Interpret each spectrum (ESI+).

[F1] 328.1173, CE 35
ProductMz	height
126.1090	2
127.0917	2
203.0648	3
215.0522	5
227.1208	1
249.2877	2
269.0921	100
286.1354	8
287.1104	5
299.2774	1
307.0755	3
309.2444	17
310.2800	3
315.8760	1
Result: Tentative composition C18H18NO5+. This ion alone may not settle the call. Some main peaks are unassigned, so the spectrum may be mixed. Observed at 4514 s.

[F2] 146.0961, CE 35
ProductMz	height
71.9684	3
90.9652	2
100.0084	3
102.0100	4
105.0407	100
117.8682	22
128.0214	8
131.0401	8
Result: Tentative composition C10H12N+. Some main peaks are unassigned, so the spectrum may be mixed. Observed at 4577 s.

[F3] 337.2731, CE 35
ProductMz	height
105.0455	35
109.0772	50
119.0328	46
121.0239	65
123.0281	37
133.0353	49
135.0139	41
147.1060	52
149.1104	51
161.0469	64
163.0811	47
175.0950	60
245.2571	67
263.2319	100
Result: Tentative composition C21H37O3+. This scan alone may not settle the call. Some main peaks are unassigned, so the spectrum may be mixed. Observed at 4690 s.

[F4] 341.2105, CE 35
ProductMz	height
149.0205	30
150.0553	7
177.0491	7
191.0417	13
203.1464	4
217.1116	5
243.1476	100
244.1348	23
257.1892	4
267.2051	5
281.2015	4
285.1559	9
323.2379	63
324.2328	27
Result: Tentative composition C22H29O3+. This ion alone may not settle the call. Some main peaks are unassigned, so the spectrum may be mixed. Observed at 4699 s.

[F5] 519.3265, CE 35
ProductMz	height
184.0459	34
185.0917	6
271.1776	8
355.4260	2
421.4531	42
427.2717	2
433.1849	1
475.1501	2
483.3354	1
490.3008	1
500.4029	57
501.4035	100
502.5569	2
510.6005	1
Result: Tentative composition C26H49NO7P+. The selected precursor is its M+1 isotope peak. The spectrum may be mixed. Observed at 4658 s.

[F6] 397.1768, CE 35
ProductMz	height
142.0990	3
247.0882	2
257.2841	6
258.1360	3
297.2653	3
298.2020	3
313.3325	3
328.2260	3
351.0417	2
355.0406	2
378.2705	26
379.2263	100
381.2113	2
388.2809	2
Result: Tentative composition C22H30KO4+. This ion alone may not settle the call. Some main peaks are unassigned, so the spectrum may be mixed. Observed at 4702 s.

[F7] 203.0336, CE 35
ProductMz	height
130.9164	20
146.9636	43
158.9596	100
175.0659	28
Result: Reads as inorganic or metal-containing ion. Estimated probability 0.65. Observed at 4529 s.

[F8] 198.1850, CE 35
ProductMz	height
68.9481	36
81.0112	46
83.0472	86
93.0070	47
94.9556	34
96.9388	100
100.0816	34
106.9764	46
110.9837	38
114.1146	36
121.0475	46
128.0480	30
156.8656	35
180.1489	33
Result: Tentative composition C12H24NO+. Some main peaks are unassigned, so the spectrum may be mixed. The spectrum may be mixed. Observed at 4423 s.

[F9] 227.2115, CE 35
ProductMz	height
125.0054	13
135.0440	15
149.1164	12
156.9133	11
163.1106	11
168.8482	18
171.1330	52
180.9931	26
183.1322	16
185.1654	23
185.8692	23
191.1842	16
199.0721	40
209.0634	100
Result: Tentative composition C13H27N2O+. This ion alone may not settle the call. Some main peaks are unassigned, so the spectrum may be mixed. The spectrum may be mixed. Observed at 4598 s.

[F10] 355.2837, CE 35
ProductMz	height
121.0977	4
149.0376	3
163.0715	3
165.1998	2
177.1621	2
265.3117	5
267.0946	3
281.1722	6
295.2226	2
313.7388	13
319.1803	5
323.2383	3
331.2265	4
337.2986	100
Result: Tentative composition C21H39O4+. This scan alone may not settle the call. Some main peaks are unassigned, so the spectrum may be mixed. Observed at 4559 s.

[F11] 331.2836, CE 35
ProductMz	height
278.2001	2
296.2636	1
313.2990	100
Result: Tentative composition C19H39O4+. This scan alone may not settle the call. Some main peaks are unassigned, so the spectrum may be mixed. Observed at 4743 s.

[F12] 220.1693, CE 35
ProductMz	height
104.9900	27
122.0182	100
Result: Tentative composition C14H22NO+. This scan alone may not settle the call. Some main peaks are unassigned, so the spectrum may be mixed. The spectrum may be mixed. Observed at 4538 s.

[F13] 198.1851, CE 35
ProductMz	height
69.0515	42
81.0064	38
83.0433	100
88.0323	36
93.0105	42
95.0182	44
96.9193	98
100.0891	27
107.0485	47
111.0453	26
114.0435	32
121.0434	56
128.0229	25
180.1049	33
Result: Tentative composition C12H24NO+. Some main peaks are unassigned, so the spectrum may be mixed. Observed at 4634 s.

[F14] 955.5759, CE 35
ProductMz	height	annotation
301.2726	1
460.3068	15	C27H42NO5+
478.3206	100	C24H50NO4P2+
479.3595	1
900.6268	1
936.8257	2
937.6682	5
938.5032	2
Result: A weak lead: LPE 18:2, C23H44NO7P, [2M+H]+. This ion alone may not settle the call. Estimated probability 0.58. Observed at 4773 s.

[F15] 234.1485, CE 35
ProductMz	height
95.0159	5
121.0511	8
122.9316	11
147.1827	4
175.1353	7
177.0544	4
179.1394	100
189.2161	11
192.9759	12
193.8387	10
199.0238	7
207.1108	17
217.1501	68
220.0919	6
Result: Tentative composition C14H20NO2+. Some main peaks are unassigned, so the spectrum may be mixed. Observed at 4726 s.

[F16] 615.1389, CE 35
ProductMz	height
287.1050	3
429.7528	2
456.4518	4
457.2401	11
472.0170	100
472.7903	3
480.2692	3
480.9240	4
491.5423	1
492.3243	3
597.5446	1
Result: Reads as multiply charged ion. This ion alone may not settle the call. Estimated probability 0.90. The spectrum may be mixed. Observed at 4503 s.

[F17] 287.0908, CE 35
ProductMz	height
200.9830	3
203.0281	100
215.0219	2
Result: Tentative composition C16H15O5+. This scan alone may not settle the call. Some main peaks are unassigned, so the spectrum may be mixed. Observed at 4591 s.

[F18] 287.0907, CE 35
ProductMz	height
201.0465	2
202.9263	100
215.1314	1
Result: Tentative composition C16H15O5+. This scan alone may not settle the call. Some main peaks are unassigned, so the spectrum may be mixed. Observed at 4520 s.

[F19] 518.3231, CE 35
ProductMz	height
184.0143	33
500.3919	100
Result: Tentative composition C26H49NO7P+. This scan alone may not settle the call. Some main peaks are unassigned, so the spectrum may be mixed. The spectrum may be mixed. Observed at 4655 s.

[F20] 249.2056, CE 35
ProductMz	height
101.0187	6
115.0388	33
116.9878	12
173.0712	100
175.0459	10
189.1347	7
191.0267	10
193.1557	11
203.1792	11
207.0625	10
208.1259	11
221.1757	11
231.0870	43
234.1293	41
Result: Neutral losses: C2H4 to 221.1757. Observed at 4461 s.

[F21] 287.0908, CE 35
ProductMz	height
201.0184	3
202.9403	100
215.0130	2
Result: Tentative composition C16H15O5+. This scan alone may not settle the call. Some main peaks are unassigned, so the spectrum may be mixed. Observed at 4590 s.

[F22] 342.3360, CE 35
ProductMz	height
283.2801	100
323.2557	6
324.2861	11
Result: Tentative composition C21H44NO2+. Some main peaks are unassigned, so the spectrum may be mixed. Observed at 4766 s.

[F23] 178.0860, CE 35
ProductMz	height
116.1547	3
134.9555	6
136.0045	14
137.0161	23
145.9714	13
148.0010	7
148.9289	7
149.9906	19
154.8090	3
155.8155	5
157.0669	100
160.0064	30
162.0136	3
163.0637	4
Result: Tentative composition C10H12NO2+. Some main peaks are unassigned, so the spectrum may be mixed. Observed at 4728 s.

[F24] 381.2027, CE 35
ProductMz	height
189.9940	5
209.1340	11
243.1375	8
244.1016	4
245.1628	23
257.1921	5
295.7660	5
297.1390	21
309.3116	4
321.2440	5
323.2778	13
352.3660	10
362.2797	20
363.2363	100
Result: Tentative composition C22H30NaO4+. This ion alone may not settle the call. Some main peaks are unassigned, so the spectrum may be mixed. Observed at 4690 s.

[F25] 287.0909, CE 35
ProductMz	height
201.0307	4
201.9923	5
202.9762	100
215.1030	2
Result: Tentative composition C16H15O5+. This scan alone may not settle the call. Some main peaks are unassigned, so the spectrum may be mixed. Observed at 4728 s.

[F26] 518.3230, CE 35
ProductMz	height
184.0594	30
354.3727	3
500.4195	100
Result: Tentative composition C26H49NO7P+. This scan alone may not settle the call. Some main peaks are unassigned, so the spectrum may be mixed. Observed at 4623 s.

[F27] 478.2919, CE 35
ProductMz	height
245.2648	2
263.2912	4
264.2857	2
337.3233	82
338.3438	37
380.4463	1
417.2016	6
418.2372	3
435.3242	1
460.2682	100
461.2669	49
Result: Tentative composition C23H45NO7P+. This scan alone may not settle the call. Some main peaks are unassigned, so the spectrum may be mixed. Observed at 4764 s.

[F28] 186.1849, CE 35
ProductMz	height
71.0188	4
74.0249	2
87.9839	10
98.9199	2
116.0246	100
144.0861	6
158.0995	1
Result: Tentative composition C11H24NO+. This scan alone may not settle the call. Some main peaks are unassigned, so the spectrum may be mixed. The spectrum may be mixed. Observed at 4593 s.

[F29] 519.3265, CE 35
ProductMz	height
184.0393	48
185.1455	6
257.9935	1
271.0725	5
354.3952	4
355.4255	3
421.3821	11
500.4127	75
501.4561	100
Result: Tentative composition C26H49NO7P+. The selected precursor is its M+1 isotope peak. The spectrum may be mixed. Observed at 4623 s.

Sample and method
Listed for the study as a whole: Petroselinum crispum, blank sample
MS platform: LTQ-FT (Thermo Fisher Scientific)
Run details: tissue: shoot; treatment: cultivation shelf grown; cultivar: Paramount; organism: Petroselinum crispum
Title: LC-MS analysis of parsley
Accession: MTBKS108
